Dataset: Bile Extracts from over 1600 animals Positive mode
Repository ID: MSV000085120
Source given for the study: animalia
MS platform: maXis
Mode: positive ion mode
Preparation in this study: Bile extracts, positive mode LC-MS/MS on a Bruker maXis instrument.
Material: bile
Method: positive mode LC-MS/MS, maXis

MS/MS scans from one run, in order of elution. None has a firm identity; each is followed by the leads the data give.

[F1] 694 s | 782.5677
146.9815 ... 71% | 164.9879 ... 5% | 184.0743 ... 20% "C12H10NO+" | 577.5160 ... 19% "C37H69O4+" | 578.5193 ... 7% | 599.4955 ... 29% | 600.5066 ... 10% "C35H71NO4P+" | 644.5911 ... 100% | 645.5947 ... 41% | 646.6029 ... 10% | 723.4949 ... 22% "C41H72O8P+ loss of C3H9N" | 724.4672 ... 5% | 724.5041 ... 7% | 782.5635 ... 22% "precursor"
-> A weak lead: PC 36:4, C44H80NO8P, [M+H]+. A better scan would help confirm this.

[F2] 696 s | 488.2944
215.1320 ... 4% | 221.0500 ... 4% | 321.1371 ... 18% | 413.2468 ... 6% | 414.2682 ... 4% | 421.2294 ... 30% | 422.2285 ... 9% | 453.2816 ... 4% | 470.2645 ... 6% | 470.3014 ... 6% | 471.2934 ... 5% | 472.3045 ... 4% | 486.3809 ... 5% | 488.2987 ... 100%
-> Best ion formula, uncertain: C26H43NNaO6+. A better scan would help confirm this.

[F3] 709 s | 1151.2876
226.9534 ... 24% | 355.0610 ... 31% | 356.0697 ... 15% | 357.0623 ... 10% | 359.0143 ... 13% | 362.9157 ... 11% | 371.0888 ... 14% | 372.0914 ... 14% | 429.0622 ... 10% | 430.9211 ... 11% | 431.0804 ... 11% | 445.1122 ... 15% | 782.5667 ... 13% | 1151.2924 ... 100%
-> Likely siloxane background ion. A better scan would help confirm this.

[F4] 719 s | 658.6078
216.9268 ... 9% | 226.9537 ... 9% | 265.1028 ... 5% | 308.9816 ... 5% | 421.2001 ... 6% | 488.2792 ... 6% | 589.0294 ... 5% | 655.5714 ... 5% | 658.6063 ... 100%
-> Best ion formula, uncertain: C43H80NO3+. A better scan would help confirm this.

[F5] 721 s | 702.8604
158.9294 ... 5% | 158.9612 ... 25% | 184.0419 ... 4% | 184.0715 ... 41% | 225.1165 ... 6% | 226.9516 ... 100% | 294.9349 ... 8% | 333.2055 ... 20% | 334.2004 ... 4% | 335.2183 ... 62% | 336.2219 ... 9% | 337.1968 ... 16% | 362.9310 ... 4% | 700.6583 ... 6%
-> Likely salt cluster ion: C7H14O21P2Na9+. A better scan would help confirm this.

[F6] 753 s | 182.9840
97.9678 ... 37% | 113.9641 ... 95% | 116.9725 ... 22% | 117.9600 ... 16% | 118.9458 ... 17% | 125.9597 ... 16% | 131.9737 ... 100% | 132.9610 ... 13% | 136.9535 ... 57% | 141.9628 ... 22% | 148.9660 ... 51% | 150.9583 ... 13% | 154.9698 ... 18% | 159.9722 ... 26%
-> Likely inorganic or metal-containing ion.
